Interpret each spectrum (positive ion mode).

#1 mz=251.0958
251.0959 100 C11H15N4OS+ (precursor)
210.0697 11 C9H12N3OS+
220.0777 3 C10H12N4S+•
192.0588 1 C9H10N3S+
211.0730 1
190.1227 1
Identity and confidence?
Tentative composition C11H15N4OS+. Eluted at 2.1 min.

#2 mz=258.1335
240.1228 100 C12H18NO4+
180.1020 66 C10H14NO2+
163.1229 44
198.1128 34 C10H16NO3+
222.1125 25 C12H16NO3+
258.1332 12 C12H20NO5+ (precursor)
241.1267 12
242.0811 12
181.1053 11
199.1154 10
162.0913 9 C10H12NO+
120.0809 8 C8H10N+
110.0598 7 C6H8NO+
90.0147 7
What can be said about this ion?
Ion C12H20NO5+, likely [M+H]+ of C12H19NO5; structure open. Eluted at 2.2 min.

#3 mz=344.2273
89.0597 100 C4H9O2+
133.0860 76 C6H13O3+
187.1081 20
327.2018 19 C14H31O8+
300.1922 9
219.0659 8
123.0808 8 C8H11O+
177.1125 7 C8H17O4+
186.8669 7
270.9588 7
99.8765 7
180.1949 6
148.9856 6
75.0059 6
Identity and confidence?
[M+NH4]+ of C14H30O8, probably heptaethylene glycol, OCCOCCOCCOCCOCCOCCOCCO. A better scan would help confirm this. Eluted at 2.2 min.
Candidates for C14H30O8 [M+NH4]+, with the chance of each: heptaethylene glycol, OCCOCCOCCOCCOCCOCCOCCO (0.88) | not listed (0.12)

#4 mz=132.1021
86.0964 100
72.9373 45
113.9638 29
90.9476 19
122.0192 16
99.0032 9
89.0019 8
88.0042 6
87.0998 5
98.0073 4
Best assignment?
Ion C6H14NO2+, likely [M+H]+ of C6H13NO2; structure open. Some main peaks are unassigned, so the spectrum may be mixed. Eluted at 2.2 min.

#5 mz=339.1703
339.1698 100 C20H23N2O3+ (precursor)
180.0657 30 C9H10NO3+
295.1801 19 C19H23N2O+
197.0923 17 C9H13N2O3+
252.1381 13 C17H18NO+
266.1535 12 C18H20NO+
296.1841 8
238.1229 6 C16H16NO+
284.1199 6
230.0864 5
90.9766 5
228.2878 5
163.8425 4
91.8883 4
Which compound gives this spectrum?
Tentative composition C20H23N2O3+. Eluted at 2.3 min.

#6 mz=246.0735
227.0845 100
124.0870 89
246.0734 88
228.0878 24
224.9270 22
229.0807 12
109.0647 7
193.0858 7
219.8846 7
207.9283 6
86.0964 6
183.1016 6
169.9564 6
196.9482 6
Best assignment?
Composition C11H13NNaO4+; not identified further. Another ion of the same compound would help confirm this. Eluted at 2.4 min.

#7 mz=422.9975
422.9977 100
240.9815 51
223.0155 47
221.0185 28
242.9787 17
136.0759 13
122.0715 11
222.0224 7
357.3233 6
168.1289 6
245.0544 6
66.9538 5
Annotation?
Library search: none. No formula scored well. By mass alone: 136.0759 C8H10NO+, 122.0715 C6H8N3+. Eluted at 2.4 min.

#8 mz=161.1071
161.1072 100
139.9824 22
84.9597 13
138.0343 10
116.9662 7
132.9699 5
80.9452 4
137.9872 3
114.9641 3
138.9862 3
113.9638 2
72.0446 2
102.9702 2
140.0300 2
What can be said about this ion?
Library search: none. No formula scored well. Eluted at 2.4 min.

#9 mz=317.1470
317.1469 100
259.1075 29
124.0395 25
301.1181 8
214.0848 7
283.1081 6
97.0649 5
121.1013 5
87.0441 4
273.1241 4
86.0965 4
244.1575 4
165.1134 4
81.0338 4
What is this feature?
Composition C15H22N2NaO4+; not identified further. Another ion of the same compound would help confirm this. Eluted at 2.7 min.

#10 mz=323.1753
323.1751 100 C20H23N2O2+ (precursor)
279.1853 22 C19H23N2+
126.0914 22 C7H12NO+
89.0596 15
164.0704 15 C9H10NO2+
236.1431 14 C17H18N+
250.1586 13 C18H20N+
182.0813 11
222.1276 8 C16H16N+
280.1331 7 C18H18NO2+
133.0861 5
266.1173 5 C17H16NO2+
83.0855 5 C6H11+
87.0440 5 C4H7O2+
What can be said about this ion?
[M+H]+ of C20H22N2O2; probably Apovincaminic acid, CCC12C=C(C(=O)O)n3c4c(c5ccccc53)CCN(CCC1)C42 or a near isomer. Eluted at 2.7 min.
Candidates for C20H22N2O2 [M+H]+, with the chance of each: Apovincaminic acid, CCC12C=C(C(=O)O)n3c4c(c5ccccc53)CCN(CCC1)C42 (0.36) | CCC12CC3C(=O)OC1CCN1CCc4c(n3c3ccccc43)C12 (0.03) | not listed (0.61)

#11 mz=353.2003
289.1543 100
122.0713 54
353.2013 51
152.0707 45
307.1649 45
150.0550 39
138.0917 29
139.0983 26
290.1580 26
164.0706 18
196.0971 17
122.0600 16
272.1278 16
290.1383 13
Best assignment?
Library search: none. No formula scored well. By mass alone: 152.0707 C8H10NO2+, 139.0983 C6H11N4+, 138.0917 C8H12NO+, 122.0713 C6H8N3+, 122.0600 C7H8NO+. Eluted at 3.0 min.

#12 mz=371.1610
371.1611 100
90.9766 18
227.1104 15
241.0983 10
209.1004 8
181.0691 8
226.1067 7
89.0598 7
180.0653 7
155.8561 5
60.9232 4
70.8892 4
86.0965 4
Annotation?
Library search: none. No formula scored well. By mass alone: 89.0598 C4H9O2+, 86.0965 C5H12N+. Eluted at 3.1 min.

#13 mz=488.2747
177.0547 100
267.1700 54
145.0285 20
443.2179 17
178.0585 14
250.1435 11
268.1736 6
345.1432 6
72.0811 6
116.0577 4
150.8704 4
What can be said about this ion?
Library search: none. Formula candidates: C26H38N3O6+ (score 0.16, explains 67%). Neutral losses: C2H7N to 443.2179. By mass alone: 72.0811 C4H10N+. Eluted at 3.3 min.

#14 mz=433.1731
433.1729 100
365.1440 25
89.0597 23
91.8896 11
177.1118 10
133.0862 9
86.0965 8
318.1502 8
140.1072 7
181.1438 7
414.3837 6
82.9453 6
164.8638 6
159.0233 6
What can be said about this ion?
Tentative composition C23H26N2NaO5+. Another ion of the same compound would help confirm this. Eluted at 3.3 min.

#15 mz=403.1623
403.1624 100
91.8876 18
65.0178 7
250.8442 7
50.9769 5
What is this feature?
Composition C22H24N2NaO4+; not identified further. Another ion of the same compound would help confirm this. Eluted at 3.3 min.

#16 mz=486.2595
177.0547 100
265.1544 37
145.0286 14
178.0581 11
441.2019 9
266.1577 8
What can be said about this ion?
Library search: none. Formula candidates: C26H36N3O6+ (score 0.39, explains 72%). Eluted at 3.3 min.

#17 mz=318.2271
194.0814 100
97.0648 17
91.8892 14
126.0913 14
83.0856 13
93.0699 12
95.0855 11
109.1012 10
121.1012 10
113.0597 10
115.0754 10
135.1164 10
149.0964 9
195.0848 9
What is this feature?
Tentative composition C16H32NO5+. Another ion of the same compound would help confirm this. Some main peaks are unassigned, so the spectrum may be mixed. Eluted at 3.5 min.

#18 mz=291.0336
158.9761 100 C7H5Cl2+
160.9732 39
291.0335 37 C16H13Cl2O+ (precursor)
145.0649 26 C10H9O+
107.0491 16 C7H7O+
159.9795 8
90.9766 4
Annotation?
Tentative composition C16H13Cl2O+. Eluted at 3.6 min.

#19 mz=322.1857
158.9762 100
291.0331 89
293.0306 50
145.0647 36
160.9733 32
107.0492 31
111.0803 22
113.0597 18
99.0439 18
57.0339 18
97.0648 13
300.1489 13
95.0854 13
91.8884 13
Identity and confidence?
Tentative composition C14H28NO7+. This spectrum alone may not be enough to confirm it. Some main peaks are unassigned, so the spectrum may be mixed. Eluted at 3.8 min.

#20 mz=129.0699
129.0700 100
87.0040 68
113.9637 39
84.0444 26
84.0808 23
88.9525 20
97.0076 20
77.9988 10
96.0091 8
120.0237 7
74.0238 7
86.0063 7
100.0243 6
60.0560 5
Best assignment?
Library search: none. No formula scored well. Eluted at 3.8 min.

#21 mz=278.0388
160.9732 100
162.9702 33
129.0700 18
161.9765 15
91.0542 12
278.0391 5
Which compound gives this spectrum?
Reads as inorganic or metal-containing ion. Eluted at 3.9 min.

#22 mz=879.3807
177.0547 100 C10H9O3+
145.0286 18 C9H5O2+
265.1542 12 C14H21N2O3+
351.0860 11 C20H15O6+
178.0580 9
291.1339 9 C15H19N2O4+
325.1070 7 C19H17O5+
439.1848 5
307.0959 5 C19H15O4+
72.0811 5 C4H10N+
Best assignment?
Tentative composition C48H55N4O12+. Eluted at 3.9 min.

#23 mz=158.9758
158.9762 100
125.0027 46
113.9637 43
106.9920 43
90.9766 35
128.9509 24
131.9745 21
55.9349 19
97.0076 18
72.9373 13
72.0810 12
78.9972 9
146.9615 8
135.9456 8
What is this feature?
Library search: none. No formula scored well. Eluted at 3.9 min.

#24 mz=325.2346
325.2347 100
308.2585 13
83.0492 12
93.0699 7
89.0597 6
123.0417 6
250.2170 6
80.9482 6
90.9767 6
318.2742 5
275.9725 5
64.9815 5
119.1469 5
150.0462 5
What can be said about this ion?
Tentative composition C17H34NaO4+. Eluted at 4.0 min.

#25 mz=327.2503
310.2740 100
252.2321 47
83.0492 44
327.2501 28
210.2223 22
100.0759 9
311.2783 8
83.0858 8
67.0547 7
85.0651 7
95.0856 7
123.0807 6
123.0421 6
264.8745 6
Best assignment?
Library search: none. No formula scored well. By mass alone: 123.0807 C8H11O+, 100.0759 C5H10NO+, 95.0856 C7H11+, 85.0651 C5H9O+, 83.0858 C6H11+, 83.0492 C5H7O+, 67.0547 C5H7+. Eluted at 4.1 min.

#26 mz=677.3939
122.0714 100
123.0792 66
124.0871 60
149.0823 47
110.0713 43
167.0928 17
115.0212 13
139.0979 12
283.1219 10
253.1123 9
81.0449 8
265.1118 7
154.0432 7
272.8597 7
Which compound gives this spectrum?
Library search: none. No formula scored well. By mass alone: 167.0928 C7H11N4O+, 149.0823 C7H9N4+, 139.0979 C6H11N4+, 124.0871 C6H10N3+, 122.0714 C6H8N3+, 110.0713 C5H8N3+, 81.0449 C4H5N2+. Eluted at 4.1 min.

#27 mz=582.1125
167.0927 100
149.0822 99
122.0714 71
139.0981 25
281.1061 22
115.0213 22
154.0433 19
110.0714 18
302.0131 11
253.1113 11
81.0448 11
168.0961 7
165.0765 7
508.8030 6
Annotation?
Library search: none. No formula scored well. By mass alone: 167.0927 C7H11N4O+, 149.0822 C7H9N4+, 139.0981 C6H11N4+, 122.0714 C6H8N3+, 110.0714 C5H8N3+, 81.0448 C4H5N2+. Eluted at 4.2 min.

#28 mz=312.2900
312.2897 100 C19H38NO2+ (precursor)
254.2475 98 C16H32NO+
83.0492 82 C5H7O+
100.0756 19 C5H10NO+
90.9766 19
95.0854 17 C7H11+
121.1012 16 C9H13+
255.2508 16
187.1236 15
60.0448 15 C2H6NO+
81.0699 15 C6H9+
212.2375 14 C14H30N+
69.0702 12 C5H9+
248.9000 11
Best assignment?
Tentative composition C19H38NO2+. Eluted at 4.4 min.

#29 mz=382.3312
364.3205 100 C23H42NO2+
88.0757 37 C4H10NO+
382.3316 35 C23H44NO3+ (precursor)
365.3245 31
264.2687 13 C18H34N+
90.9765 8
64.9777 6
246.9451 6
89.0596 5
225.1600 5
119.0495 5 C8H7O+
306.2790 5 C20H36NO+
Best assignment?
Probably Cer 23:2;O2, C23H43NO3, as [M+H]+. Eluted at 4.5 min.

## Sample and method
Source: Homo sapiens
Acquired on: Q Exactive
Method: positive mode, Q Exactive
Clinical group: schizophrenia
Material: stool
Project: Schizophrenia and aging study
Keywords: Metabolomics, Stool, LC/MS
